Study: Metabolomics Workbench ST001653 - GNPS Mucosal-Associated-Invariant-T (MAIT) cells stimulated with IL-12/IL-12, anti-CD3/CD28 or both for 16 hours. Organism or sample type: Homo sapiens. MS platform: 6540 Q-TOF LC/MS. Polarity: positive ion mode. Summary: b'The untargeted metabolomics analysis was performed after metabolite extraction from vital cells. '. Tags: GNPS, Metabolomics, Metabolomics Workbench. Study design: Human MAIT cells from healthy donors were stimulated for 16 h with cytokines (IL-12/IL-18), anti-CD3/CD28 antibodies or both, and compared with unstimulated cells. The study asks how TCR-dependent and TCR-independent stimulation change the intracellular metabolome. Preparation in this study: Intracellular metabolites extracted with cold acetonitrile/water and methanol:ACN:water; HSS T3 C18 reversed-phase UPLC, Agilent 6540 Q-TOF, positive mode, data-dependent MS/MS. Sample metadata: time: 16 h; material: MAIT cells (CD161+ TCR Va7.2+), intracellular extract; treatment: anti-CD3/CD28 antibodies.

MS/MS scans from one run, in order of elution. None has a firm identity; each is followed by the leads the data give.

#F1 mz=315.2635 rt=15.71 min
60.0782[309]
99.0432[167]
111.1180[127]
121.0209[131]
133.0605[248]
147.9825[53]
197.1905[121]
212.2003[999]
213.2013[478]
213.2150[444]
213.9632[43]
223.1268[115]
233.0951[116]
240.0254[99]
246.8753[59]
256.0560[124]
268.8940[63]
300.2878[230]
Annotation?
Ion formula probably C17H35N2O3+. Much of the strong signal is not assigned to this ion.

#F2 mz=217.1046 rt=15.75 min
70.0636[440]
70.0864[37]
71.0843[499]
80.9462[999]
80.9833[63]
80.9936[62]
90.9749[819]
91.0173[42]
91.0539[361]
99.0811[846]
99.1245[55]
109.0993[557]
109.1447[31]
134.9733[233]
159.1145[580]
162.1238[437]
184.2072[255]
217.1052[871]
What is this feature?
Fragments with one fitting formula: 91.0539 C7H7+.

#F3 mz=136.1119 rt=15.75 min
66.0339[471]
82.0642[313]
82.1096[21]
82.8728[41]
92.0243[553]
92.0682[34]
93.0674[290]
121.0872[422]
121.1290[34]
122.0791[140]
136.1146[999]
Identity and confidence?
Fragments with one fitting formula: 82.0642 C5H8N+, 66.0339 C4H4N+.

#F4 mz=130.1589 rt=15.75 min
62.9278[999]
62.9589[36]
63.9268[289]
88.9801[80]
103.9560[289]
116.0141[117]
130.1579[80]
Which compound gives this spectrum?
The ion is C8H20N+. This scan alone may not settle the call. Much of the strong signal is not assigned to this ion.

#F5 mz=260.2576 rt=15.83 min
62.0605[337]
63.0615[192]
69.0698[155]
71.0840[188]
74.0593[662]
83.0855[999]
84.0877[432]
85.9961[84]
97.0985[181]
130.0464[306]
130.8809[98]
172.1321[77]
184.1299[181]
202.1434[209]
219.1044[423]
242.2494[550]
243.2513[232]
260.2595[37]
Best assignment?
Likely formula C15H33NO2 ([M+H]+, ion C15H34NO2+).

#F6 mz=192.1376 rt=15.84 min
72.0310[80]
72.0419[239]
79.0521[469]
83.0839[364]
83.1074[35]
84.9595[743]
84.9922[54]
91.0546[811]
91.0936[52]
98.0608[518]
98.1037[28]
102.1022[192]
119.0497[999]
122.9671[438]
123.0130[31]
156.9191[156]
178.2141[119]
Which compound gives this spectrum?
Fragments: 119.0497 C8H7O+, 98.0608 C5H8NO+, 91.0546 C7H7+. [M+H]+ of C12H17NO; a weak lead is DEET, CCN(CC)C(=O)c1cccc(C)c1 or something close to it. Much of the strong signal is not assigned to this ion.

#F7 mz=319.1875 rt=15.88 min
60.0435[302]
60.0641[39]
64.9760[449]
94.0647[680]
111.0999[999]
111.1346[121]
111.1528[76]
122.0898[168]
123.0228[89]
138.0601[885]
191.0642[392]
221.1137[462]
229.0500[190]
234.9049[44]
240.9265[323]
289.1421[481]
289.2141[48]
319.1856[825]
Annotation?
Fragments with one fitting formula: 94.0647 C6H8N+, 60.0435 C2H6NO+.

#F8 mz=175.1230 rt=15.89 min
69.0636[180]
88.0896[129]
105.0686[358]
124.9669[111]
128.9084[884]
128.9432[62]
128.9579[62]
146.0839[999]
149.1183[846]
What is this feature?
Ion formula probably C11H15N2+. This scan alone may not settle the call. Much of the strong signal is not assigned to this ion.

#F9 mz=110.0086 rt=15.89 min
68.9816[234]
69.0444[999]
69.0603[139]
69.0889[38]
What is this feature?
Ion formula probably CH4NO5+. This scan alone may not settle the call. Much of the strong signal is not assigned to this ion.

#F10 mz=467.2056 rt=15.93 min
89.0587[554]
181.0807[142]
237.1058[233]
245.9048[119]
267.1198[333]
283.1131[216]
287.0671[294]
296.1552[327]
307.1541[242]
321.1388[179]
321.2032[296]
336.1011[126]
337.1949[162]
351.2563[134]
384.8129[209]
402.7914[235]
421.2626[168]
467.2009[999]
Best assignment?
Fragments with one fitting formula: 89.0587 C4H9O2+. Ranked ion formulas (unconfirmed): C19H35N2O9S+ 0.08.

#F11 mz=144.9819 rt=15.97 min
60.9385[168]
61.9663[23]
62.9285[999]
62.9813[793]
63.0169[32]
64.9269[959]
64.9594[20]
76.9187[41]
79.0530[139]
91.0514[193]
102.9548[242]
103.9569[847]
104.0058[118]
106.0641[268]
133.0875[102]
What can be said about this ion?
Likely inorganic or metal-containing ion.

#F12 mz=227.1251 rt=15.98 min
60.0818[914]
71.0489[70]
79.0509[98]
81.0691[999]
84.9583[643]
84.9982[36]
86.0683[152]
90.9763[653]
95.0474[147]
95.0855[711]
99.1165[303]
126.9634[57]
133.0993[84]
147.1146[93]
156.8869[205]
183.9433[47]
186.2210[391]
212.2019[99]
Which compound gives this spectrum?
Ion formula probably C10H20NaO4+. The call may need more than this one scan. Much of the strong signal is not assigned to this ion.

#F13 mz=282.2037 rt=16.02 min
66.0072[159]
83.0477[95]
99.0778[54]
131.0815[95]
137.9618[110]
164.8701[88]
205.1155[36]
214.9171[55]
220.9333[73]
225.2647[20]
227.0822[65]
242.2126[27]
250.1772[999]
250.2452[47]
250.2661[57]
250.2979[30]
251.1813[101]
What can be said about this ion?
Precursor loses CH4O to 250.1772.

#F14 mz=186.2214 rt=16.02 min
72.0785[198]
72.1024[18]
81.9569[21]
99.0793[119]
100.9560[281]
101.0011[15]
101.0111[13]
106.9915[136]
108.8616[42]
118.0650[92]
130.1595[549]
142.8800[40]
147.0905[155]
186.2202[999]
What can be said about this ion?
Precursor loses C4H8 to 130.1595. The ion is C12H28N+.

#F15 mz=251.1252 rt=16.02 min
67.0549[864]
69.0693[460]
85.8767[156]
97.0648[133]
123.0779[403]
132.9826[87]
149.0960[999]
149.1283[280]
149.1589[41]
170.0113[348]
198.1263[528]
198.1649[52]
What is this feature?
Ion formula probably C12H20NaO4+.
Structure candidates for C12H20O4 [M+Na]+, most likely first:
  diethyl 2-cyclopentylpropanedioate, CCOC(=O)C(C(=O)OCC)C1CCCC1 0.38
  none of these 0.62

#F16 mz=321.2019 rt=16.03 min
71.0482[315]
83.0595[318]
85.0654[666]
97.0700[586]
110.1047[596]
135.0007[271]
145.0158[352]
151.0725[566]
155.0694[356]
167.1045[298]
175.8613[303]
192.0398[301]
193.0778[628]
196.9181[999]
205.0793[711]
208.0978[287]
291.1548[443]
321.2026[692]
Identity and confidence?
Fragments with one fitting formula: 85.0654 C5H9O+, 83.0595 C4H7N2+.

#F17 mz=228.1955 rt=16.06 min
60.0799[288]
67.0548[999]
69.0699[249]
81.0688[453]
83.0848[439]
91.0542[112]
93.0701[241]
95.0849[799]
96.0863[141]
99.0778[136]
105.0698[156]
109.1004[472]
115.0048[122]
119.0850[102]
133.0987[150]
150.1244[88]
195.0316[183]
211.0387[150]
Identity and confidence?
Assigned ions: 109.1004 C8H13+, 95.0849 C7H11+, 67.0548 C5H7+. Likely formula C13H25NO2 ([M+H]+, ion C13H26NO2+).

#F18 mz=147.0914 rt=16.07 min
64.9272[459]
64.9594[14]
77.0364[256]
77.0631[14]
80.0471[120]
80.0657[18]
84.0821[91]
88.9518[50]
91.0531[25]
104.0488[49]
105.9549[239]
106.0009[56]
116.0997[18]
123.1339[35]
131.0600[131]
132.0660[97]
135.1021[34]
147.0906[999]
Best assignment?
Ion formula probably C9H11N2+. This scan alone may not settle the call.

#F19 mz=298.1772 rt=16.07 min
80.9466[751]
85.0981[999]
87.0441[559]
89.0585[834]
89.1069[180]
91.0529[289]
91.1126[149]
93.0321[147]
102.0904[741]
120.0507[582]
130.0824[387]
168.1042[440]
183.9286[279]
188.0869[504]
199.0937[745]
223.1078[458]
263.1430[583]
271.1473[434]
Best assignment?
Fragments with one fitting formula: 89.1069 C4H13N2+, 87.0441 C4H7O2+.

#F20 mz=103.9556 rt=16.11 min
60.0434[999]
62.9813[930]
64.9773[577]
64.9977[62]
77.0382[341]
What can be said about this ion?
Likely inorganic or metal-containing ion. This scan alone may not settle the call.

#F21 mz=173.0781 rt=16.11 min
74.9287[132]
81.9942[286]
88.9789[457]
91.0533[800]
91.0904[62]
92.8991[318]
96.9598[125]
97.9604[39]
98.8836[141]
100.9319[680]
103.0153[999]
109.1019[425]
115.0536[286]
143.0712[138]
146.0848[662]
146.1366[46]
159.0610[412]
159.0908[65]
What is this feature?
Not annotated.

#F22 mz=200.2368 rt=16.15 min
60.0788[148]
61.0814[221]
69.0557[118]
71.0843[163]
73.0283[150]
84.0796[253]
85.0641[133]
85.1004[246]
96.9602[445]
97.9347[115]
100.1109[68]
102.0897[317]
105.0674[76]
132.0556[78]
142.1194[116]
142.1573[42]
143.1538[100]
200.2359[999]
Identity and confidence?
Ion formula probably C13H30N+. Much of the strong signal is not assigned to this ion.

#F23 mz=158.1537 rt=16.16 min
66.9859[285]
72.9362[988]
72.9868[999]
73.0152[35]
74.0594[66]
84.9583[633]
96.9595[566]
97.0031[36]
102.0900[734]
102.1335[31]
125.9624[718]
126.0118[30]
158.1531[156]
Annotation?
Precursor loses C4H8 to 102.0900. The ion is C9H20NO+. This scan alone may not settle the call. Much of the strong signal is not assigned to this ion.

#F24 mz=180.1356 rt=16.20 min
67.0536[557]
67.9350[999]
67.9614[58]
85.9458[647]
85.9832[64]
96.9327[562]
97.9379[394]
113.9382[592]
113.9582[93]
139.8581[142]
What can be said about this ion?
Ion formula probably C9H19NNaO+. Another ion of the same compound would help confirm this. Much of the strong signal is not assigned to this ion.

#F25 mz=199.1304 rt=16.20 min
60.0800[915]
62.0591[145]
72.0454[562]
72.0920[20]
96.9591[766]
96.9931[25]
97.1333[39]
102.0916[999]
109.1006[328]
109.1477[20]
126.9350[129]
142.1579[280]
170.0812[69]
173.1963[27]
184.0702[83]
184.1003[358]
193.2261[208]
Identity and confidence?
Fragments with one fitting formula: 109.1006 C8H13+, 62.0591 C2H8NO+, 60.0800 C3H10N+.
